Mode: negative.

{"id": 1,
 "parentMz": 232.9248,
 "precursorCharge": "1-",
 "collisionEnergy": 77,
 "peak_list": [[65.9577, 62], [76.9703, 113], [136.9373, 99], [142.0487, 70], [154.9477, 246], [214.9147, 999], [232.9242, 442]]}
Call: Likely inorganic or metal-containing ion. Confidence 0.80. Retention time: 18.0 min.

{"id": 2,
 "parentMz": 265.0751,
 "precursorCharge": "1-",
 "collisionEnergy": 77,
 "peak_list": [[59.0141, 999, "C2H3O2-"], [82.0279, 204], [95.9526, 203], [96.9605, 306, "HO4S-"], [205.0578, 174]]}
Call: Ion formula probably C10H17O6S-. Confidence 0.71. Retention time: 18.0 min.

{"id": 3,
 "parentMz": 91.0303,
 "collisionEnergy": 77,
 "peak_list": [[50.0037, 257, "C3N- loss of C2H3N"], [68.8819, 149], [91.0303, 999, "C5H3N2- precursor"]]}
Call: Ion C5H3N2-, likely [M-H]- of C5H4N2; structure open. This scan alone may not settle the call. Confidence 0.92. Retention time: 18.0 min.
Ranked candidates for C5H4N2 [M-H]-: Pyrrole-2-carbonitrile, N#Cc1ccc[nH]1 (0.31) | 1H-pyrrole-3-carbonitrile, N#Cc1cc[nH]c1 (0.05) | pent-2-enedinitrile, N#CC=CCC#N (0.03) | other (0.61)

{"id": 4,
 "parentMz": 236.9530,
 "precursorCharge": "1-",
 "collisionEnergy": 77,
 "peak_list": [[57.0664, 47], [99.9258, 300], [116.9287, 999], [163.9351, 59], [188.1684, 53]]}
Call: Likely inorganic or metal-containing ion. Confidence 0.80. Retention time: 18.1 min.

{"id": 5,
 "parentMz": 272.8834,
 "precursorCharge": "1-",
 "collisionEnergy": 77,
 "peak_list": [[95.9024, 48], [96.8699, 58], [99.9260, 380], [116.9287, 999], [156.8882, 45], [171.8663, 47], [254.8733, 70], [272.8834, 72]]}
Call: Likely inorganic or metal-containing ion. This scan alone may not settle the call. Confidence 0.78. Retention time: 18.0 min.

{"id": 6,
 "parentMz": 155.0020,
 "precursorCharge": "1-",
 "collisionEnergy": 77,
 "peak_list": [[59.0140, 570, "C2H3O2- loss of CH4O3S"], [76.9703, 999, "CHO2S- loss of C2H6O3"], [98.0574, 505], [129.9707, 410], [136.9361, 430]]}
Call: Ion formula probably C3H7O5S-. Confidence 0.83. Retention time: 18.0 min.
Ranked candidates for C3H8O5S [M-H]-: methyl 2,2-dihydroxyethanesulfonate, COS(=O)(=O)CC(O)O (0.07) | 2-hydroxypropan-2-yl hydrogen sulfate, CC(C)(O)OS(=O)(=O)O (0.04) | other (0.89)

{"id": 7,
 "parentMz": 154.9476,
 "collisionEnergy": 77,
 "peak_list": [[59.0139, 138, "C2H3O2- loss of O2S2"], [76.9701, 349, "CHO2S- loss of CH2O2S"], [154.9475, 999, "C2H3O4S2- precursor"]]}
Call: Ion formula probably C2H3O4S2-. This scan alone may not settle the call. Confidence 0.82. The spectrum may be mixed. Retention time: 18.1 min.

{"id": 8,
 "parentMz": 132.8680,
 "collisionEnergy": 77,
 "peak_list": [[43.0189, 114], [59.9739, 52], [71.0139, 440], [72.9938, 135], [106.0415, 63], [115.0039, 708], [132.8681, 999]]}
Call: Not annotated. The spectrum may be mixed. Retention time: 18.0 min.

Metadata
Sample origin: Escherichia coli
Mass spectrometer: Thermo Orbitrap Exploris 240
Preparation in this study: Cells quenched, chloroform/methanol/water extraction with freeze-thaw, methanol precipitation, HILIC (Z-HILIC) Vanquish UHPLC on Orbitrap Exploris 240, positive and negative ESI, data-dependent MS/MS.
Material: bacterial cell pellet
Strain: clinical isolate
Time: 2 h
Dose: 4x MIC
Title: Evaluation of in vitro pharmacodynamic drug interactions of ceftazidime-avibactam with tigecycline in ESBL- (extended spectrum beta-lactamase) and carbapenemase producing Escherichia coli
